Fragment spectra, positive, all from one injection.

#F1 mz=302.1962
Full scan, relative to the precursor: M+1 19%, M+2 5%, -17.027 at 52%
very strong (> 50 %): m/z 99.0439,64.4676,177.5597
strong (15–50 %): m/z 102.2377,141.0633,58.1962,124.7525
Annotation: The ion is C15H28NO5+. This scan alone may not settle the call. Some main peaks are unassigned, so the spectrum may be mixed. Elutes at 143 s. Energy setting: 30.

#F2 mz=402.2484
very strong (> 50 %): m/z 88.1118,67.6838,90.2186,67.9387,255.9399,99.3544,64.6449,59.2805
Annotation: Best ion formula, uncertain: C20H36NO7+. This scan alone may not settle the call. Some main peaks are unassigned, so the spectrum may be mixed. The spectrum may be mixed. Elutes at 143 s. Energy setting: 30.

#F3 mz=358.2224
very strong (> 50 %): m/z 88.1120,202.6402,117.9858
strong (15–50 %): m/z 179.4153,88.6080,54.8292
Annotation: Best ion formula, uncertain: C18H32NO6+. Another ion of the same compound would help confirm this. Some main peaks are unassigned, so the spectrum may be mixed. The spectrum may be mixed. Elutes at 144 s. Energy setting: 30.

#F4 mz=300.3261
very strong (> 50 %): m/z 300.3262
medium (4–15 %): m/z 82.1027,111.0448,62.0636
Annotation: The ion is C19H42NO+. This scan alone may not settle the call. The spectrum may be mixed. Elutes at 145 s. Energy setting: 30.

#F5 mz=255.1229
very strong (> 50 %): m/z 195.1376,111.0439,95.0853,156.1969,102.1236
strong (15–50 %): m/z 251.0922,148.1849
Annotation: Best ion formula, uncertain: C13H19O5+. This scan alone may not settle the call. The spectrum may be mixed. Elutes at 145 s. Energy setting: 30.
Peak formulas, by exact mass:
95.0853 C7H11+
111.0439 C6H7O2+

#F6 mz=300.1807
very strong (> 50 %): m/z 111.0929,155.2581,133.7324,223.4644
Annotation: Best ion formula, uncertain: C15H26NO5+. This scan alone may not settle the call. The spectrum may be mixed. Elutes at 146 s. Energy setting: 30.

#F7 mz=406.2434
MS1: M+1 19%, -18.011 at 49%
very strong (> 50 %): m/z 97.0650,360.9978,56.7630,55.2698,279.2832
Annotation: Best ion formula, uncertain: C19H36NO8+. Some main peaks are unassigned, so the spectrum may be mixed. Elutes at 147 s. Energy setting: 30.

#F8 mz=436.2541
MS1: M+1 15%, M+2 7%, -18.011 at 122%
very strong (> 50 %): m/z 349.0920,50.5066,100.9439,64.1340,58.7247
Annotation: Best ion formula, uncertain: C20H38NO9+. Another ion of the same compound would help confirm this. Some main peaks are unassigned, so the spectrum may be mixed. Elutes at 148 s. Energy setting: 30.

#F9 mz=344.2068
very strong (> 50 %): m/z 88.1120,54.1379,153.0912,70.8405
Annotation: Best ion formula, uncertain: C17H30NO6+. Another ion of the same compound would help confirm this. The spectrum may be mixed. Elutes at 150 s. Energy setting: 30.
Peak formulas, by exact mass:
88.1120 C5H14N+
153.0912 C9H13O2+

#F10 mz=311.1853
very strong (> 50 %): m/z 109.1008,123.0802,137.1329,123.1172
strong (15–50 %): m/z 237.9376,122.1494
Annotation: Best ion formula, uncertain: C17H27O5+. This scan alone may not settle the call. The spectrum may be mixed. Elutes at 150 s. Energy setting: 30.
Peak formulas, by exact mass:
109.1008 C8H13+
123.0802 C8H11O+
123.1172 C9H15+
137.1329 C10H17+

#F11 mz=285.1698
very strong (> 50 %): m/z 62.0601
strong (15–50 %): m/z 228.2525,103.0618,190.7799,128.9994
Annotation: Best ion formula, uncertain: C15H25O5+. This scan alone may not settle the call. Some main peaks are unassigned, so the spectrum may be mixed. The spectrum may be mixed. Elutes at 150 s. Energy setting: 30.

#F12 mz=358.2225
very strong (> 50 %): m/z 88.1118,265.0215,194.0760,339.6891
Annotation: Best ion formula, uncertain: C18H32NO6+. Another ion of the same compound would help confirm this. Some main peaks are unassigned, so the spectrum may be mixed. The spectrum may be mixed. Elutes at 151 s. Energy setting: 30.

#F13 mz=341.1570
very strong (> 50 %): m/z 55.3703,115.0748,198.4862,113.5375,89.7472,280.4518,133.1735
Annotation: Best ion formula, uncertain: C15H26NaO7+. Another ion of the same compound would help confirm this. Some main peaks are unassigned, so the spectrum may be mixed. The spectrum may be mixed. Elutes at 151 s. Energy setting: 30.

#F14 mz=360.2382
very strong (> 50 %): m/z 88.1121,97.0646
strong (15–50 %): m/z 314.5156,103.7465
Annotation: Best ion formula, uncertain: C18H34NO6+. This scan alone may not settle the call. The spectrum may be mixed. Elutes at 152 s. Energy setting: 30.
Peak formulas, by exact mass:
88.1121 C5H14N+
97.0646 C6H9O+

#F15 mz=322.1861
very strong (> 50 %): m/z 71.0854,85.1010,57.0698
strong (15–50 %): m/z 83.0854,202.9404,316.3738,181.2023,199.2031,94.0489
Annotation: Best ion formula, uncertain: C14H28NO7+. Another ion of the same compound would help confirm this. The spectrum may be mixed. Elutes at 152 s. Energy setting: 30.
Peak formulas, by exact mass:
57.0698 C4H9+
71.0854 C5H11+
83.0854 C6H11+
85.1010 C6H13+
94.0489 C2H8NO3+

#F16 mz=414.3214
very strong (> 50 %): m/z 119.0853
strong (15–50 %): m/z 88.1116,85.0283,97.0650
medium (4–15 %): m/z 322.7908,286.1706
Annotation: Best ion formula, uncertain: C23H44NO5+. This scan alone may not settle the call. The spectrum may be mixed. Elutes at 153 s. Energy setting: 30.
Peak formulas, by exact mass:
85.0283 C4H5O2+
88.1116 C5H14N+
97.0650 C6H9O+
119.0853 C9H11+

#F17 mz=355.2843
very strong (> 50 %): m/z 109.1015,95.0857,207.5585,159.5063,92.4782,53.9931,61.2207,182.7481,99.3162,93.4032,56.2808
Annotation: The ion is C21H39O4+. Some main peaks are unassigned, so the spectrum may be mixed. The spectrum may be mixed. Elutes at 153 s. Energy setting: 30.

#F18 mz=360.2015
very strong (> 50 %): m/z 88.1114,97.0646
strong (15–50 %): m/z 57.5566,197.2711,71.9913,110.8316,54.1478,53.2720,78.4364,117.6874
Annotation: Best ion formula, uncertain: C17H30NO7+. Some main peaks are unassigned, so the spectrum may be mixed. The spectrum may be mixed. Elutes at 154 s. Energy setting: 30.

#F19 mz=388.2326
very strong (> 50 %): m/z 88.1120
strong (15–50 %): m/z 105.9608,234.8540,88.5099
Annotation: Best ion formula, uncertain: C19H34NO7+. Another ion of the same compound would help confirm this. The spectrum may be mixed. Elutes at 154 s. Energy setting: 30.
Peak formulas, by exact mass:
88.1120 C5H14N+

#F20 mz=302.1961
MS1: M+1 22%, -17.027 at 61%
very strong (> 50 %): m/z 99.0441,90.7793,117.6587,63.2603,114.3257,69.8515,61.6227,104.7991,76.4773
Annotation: The ion is C15H28NO5+. This scan alone may not settle the call. Some main peaks are unassigned, so the spectrum may be mixed. Elutes at 155 s. Energy setting: 30.

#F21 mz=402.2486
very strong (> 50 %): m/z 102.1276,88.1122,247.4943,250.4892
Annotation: Best ion formula, uncertain: C20H36NO7+. This scan alone may not settle the call. The spectrum may be mixed. Elutes at 155 s. Energy setting: 30.
Peak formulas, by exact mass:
88.1122 C5H14N+
102.1276 C6H16N+

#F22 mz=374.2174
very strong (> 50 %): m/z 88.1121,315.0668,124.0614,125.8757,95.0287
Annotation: Best ion formula, uncertain: C18H32NO7+. This scan alone may not settle the call. Some main peaks are unassigned, so the spectrum may be mixed. The spectrum may be mixed. Elutes at 155 s. Energy setting: 30.

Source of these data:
Source: Caenorhabditis elegans
Instrument: Thermo Orbitrap ID-X Tribrid
Method: positive mode lipidomics, C18
Material: whole worms (day 1 adults)
Genotype: wild type
Medium: NGM plates with OP50, 51 mM NaCl
Time: day 1 adult
Sample: sample source: C.Elegans tissue
Project: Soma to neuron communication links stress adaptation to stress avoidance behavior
